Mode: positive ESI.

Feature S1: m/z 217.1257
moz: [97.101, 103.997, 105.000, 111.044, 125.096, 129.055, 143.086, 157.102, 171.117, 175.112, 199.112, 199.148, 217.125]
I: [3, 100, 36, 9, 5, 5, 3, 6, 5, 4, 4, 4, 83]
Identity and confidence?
No confident formula. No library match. Eluted at 9.5 min.

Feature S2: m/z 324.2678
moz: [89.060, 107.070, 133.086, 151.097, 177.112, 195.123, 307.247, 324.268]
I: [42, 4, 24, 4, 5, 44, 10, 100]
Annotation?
Small ions: 107.070 C4H11O3+, 89.060 C4H9O2+. Often a marker: 89.060 (polyethylene glycol unit); isomers are possible. No confident formula. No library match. Eluted at 9.5 min.

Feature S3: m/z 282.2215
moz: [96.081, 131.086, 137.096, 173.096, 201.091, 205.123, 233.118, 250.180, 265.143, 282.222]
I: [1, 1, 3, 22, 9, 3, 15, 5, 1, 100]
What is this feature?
Small ions: 131.086 C10H11+, 96.081 C6H10N+. No confident formula. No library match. Eluted at 9.6 min.

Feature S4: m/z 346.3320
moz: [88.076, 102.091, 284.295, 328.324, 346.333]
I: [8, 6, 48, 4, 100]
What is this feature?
Tentatively 2-[2-(2-hydroxyethoxy)ethyl-tetradecylamino]ethanol, CCCCCCCCCCCCCCN(CCO)CCOCCO or a related isomer (C20H43NO3, [M+H]+). Likely class: Organonitrogen compounds. Estimated probability 0.65. Eluted at 9.6 min.
Peaks: 346.333 precursor; 284.295 C18H38NO+ (loss of C2H6O2); 102.091 C5H12NO+; 88.076 C4H10NO+
Candidates for C20H43NO3 [M+H]+, with the chance of each: 0.65 2-[2-(2-hydroxyethoxy)ethyl-tetradecylamino]ethanol, CCCCCCCCCCCCCCN(CCO)CCOCCO; 0.35 none of these

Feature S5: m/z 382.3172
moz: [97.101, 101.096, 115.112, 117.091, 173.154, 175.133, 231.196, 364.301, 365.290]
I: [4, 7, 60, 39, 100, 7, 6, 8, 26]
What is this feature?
Losses from the precursor: NH3 to 365.290. Small ions: 173.154 C10H21O2+, 117.091 C6H13O2+, 115.112 C7H15O+, 101.096 C6H13O+. No confident formula. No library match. Eluted at 9.6 min.

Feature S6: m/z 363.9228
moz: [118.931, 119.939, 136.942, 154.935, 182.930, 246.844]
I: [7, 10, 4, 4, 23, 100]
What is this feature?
Likely inorganic or metal-containing ion. Estimated probability 0.65. Eluted at 9.8 min.

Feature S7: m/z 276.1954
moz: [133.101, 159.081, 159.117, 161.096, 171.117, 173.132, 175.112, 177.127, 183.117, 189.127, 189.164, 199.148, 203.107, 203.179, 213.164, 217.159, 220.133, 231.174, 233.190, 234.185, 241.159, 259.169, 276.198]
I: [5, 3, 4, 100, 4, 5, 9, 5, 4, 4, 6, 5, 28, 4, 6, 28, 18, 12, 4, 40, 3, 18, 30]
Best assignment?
Ion C17H26NO2+, likely [M+H]+ of C17H25NO2; structure open. Estimated probability 0.75. Eluted at 9.9 min.
Peaks: 276.198 precursor; 259.169 C17H23O2+ (loss of NH3); 234.185 C15H24NO+ (loss of C2H2O); 233.190 C16H25O+ (loss of HNCO); 231.174 C16H23O+ (loss of CH3NO); 220.133 C13H18NO2+ (loss of C4H8); 217.159 C15H21O+ (loss of C2H5NO); 213.164 C16H21+ (loss of CH5NO2); 203.107 C13H15O2+ (loss of C4H11N); 199.148 C15H19+ (loss of C2H7NO2); 189.164 C14H21+ (loss of C3H5NO2); 189.127 C13H17O+ (loss of C4H9NO); 177.127 C12H17O+ (loss of C5H9NO); 175.112 C12H15O+; 173.132 C13H17+; 171.117 C13H15+; 161.096 C11H13O+; 133.101 C10H13+

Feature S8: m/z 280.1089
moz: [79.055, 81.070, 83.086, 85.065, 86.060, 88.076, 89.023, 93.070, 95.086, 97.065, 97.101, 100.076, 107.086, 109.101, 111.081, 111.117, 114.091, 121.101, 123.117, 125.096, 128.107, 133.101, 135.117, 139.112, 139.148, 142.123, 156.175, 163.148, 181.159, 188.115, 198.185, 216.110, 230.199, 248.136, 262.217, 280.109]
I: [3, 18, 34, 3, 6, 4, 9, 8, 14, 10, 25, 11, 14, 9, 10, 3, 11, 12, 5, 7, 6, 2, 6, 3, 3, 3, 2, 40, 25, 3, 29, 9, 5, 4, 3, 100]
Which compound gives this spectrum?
Best ion formula, uncertain: C12H25BrNO+. What was isolated is the M+2 isotope of that ion. Estimated probability 0.52. Eluted at 10.0 min.

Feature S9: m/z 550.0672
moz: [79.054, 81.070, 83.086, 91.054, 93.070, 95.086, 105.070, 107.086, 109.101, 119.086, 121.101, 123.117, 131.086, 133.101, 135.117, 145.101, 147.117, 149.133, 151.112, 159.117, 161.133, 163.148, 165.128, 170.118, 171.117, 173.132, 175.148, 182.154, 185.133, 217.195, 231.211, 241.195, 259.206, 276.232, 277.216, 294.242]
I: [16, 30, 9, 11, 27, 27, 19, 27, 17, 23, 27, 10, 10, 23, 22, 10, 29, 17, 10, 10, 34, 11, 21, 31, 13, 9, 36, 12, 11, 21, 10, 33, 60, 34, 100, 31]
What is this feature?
Small ions: 173.132 C13H17+, 171.117 C13H15+, 170.118 C9H16NO2+, 165.128 C11H17O+, 163.148 C12H19+, 161.133 C12H17+, 159.117 C12H15+, 151.112 C10H15O+, 149.133 C11H17+, 147.117 C11H15+, 145.101 C11H13+, 135.117 C10H15+, 133.101 C10H13+, 131.086 C10H11+, 123.117 C9H15+, 121.101 C9H13+, 119.086 C9H11+, 109.101 C8H13+, 107.086 C8H11+, 105.070 C8H9+, 95.086 C7H11+, 93.070 C7H9+, 91.054 C7H7+, 83.086 C6H11+, 81.070 C6H9+, 79.054 C6H7+. No confident formula. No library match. Eluted at 10.0 min.

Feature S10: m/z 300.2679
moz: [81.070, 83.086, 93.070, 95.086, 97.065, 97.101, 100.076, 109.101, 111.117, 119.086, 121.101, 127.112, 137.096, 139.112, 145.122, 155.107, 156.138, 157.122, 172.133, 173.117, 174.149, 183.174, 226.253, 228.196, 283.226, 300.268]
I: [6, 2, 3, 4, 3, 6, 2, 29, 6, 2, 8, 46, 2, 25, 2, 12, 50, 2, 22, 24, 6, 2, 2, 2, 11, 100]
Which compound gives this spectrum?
Small ions: 121.101 C9H13+, 111.117 C8H15+, 109.101 C8H13+, 97.101 C7H13+, 97.065 C6H9O+, 95.086 C7H11+, 93.070 C7H9+, 81.070 C6H9+. No confident formula. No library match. Eluted at 10.0 min.

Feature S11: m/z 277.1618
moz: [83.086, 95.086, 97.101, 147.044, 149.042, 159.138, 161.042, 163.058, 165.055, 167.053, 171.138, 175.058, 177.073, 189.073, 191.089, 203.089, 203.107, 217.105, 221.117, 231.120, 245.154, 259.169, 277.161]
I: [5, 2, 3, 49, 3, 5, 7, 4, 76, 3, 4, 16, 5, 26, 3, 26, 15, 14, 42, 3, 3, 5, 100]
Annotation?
Small ions: 83.086 C6H11+. No confident formula. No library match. Eluted at 10.1 min.

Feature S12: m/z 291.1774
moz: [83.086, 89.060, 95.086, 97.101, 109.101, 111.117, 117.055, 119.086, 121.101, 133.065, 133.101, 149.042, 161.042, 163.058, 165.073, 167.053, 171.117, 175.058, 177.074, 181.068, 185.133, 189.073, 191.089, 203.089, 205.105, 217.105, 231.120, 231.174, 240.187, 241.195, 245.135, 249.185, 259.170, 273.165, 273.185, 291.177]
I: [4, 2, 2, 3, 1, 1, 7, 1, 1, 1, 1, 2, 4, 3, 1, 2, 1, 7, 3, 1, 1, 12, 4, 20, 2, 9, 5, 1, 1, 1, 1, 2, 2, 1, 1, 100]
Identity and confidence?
Best ion formula, uncertain: C18H27OS+. Estimated probability 0.90. Eluted at 10.3 min.
Peaks: 291.177 precursor; 241.195 C18H25+ (loss of H2OS); 231.174 C16H23O+ (loss of C2H4S); 231.120 C15H19S+ (loss of C3H8O); 217.105 C14H17S+ (loss of C4H10O); 205.105 C13H17S+ (loss of C5H10O); 203.089 C13H15S+ (loss of C5H12O); 191.089 C12H15S+; 189.073 C12H13S+; 185.133 C14H17+; 181.068 C10H13OS+; 177.074 C11H13S+; 175.058 C11H11S+; 171.117 C13H15+; 167.053 C9H11OS+; 165.073 C10H13S+; 163.058 C10H11S+; 161.042 C10H9S+; 149.042 C9H9S+; 133.101 C10H13+; 133.065 C9H9O+; 121.101 C9H13+; 119.086 C9H11+; 111.117 C8H15+; 109.101 C8H13+; 97.101 C7H13+; 95.086 C7H11+; 83.086 C6H11+

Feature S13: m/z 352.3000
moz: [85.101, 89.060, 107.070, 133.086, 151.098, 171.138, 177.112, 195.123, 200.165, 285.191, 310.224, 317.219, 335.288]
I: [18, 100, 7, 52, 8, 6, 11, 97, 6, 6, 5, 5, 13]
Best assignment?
Small ions: 151.098 C7H11N4+, 133.086 C6H13O3+, 107.070 C4H11O3+, 89.060 C4H9O2+, 85.101 C6H13+. Often a marker: 133.086 (polyethylene glycol unit), 89.060 (polyethylene glycol unit); isomers are possible. No confident formula. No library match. Eluted at 10.3 min.

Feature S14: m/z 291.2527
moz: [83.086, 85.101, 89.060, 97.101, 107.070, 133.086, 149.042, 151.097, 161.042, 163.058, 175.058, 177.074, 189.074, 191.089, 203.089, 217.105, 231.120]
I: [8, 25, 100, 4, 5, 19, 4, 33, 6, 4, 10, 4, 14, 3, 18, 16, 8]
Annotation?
Tentatively 2-[2-(2-decoxyethoxy)ethoxy]ethanol, CCCCCCCCCCOCCOCCOCCO or a related isomer (C16H34O4, [M+H]+). Likely class: Organooxygen compounds. Estimated probability 0.55. Eluted at 10.4 min.
Peaks: 151.097 C6H15O4+; 107.070 C4H11O3+; 97.101 C7H13+; 85.101 C6H13+; 83.086 C6H11+
Candidates for C16H34O4 [M+H]+, with the chance of each: 0.55 2-[2-(2-decoxyethoxy)ethoxy]ethanol, CCCCCCCCCCOCCOCCOCCO; 0.07 2-[2-[2-(8-methylnonoxy)ethoxy]ethoxy]ethanol, CC(C)CCCCCCCOCCOCCOCCO; 0.03 2-[2-[2-(3-methylnonoxy)ethoxy]ethoxy]ethanol, CCCCCCC(C)CCOCCOCCOCCO; 0.03 2-[2-[2-(7-methylnonoxy)ethoxy]ethoxy]ethanol, CCC(C)CCCCCCOCCOCCOCCO; 0.32 none of these

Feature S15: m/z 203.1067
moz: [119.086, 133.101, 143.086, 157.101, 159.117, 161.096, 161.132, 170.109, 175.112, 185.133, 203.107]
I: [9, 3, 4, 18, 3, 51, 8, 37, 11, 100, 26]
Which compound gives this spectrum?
Composition C13H15O2+; not identified further. Eluted at 10.4 min.

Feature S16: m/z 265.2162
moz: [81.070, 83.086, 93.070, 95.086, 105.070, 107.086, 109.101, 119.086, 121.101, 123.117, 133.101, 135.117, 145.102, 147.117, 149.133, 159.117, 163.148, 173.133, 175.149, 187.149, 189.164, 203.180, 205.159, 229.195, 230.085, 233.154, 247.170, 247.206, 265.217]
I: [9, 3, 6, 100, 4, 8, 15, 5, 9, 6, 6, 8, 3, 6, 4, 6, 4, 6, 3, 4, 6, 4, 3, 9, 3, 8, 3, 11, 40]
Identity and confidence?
Best ion formula, uncertain: C17H29O2+. This scan alone may not settle the call. Estimated probability 0.73. Eluted at 10.4 min.
Peaks: 265.217 precursor; 247.206 C17H27O+ (loss of H2O); 229.195 C17H25+ (loss of 2 H2O); 189.164 C14H21+ (loss of C3H8O2); 149.133 C11H17+; 147.117 C11H15+; 135.117 C10H15+; 133.101 C10H13+; 123.117 C9H15+; 121.101 C9H13+; 119.086 C9H11+; 109.101 C8H13+; 107.086 C8H11+; 95.086 C7H11+; 93.070 C7H9+; 81.070 C6H9+

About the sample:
Source given for the study: environmental samples
MS platform: Q-Exactive
Preparation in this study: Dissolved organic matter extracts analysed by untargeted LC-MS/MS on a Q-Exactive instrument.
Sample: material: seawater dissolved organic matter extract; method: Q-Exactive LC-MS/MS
Project: DOM Scripps Pier - 02162016
Tags: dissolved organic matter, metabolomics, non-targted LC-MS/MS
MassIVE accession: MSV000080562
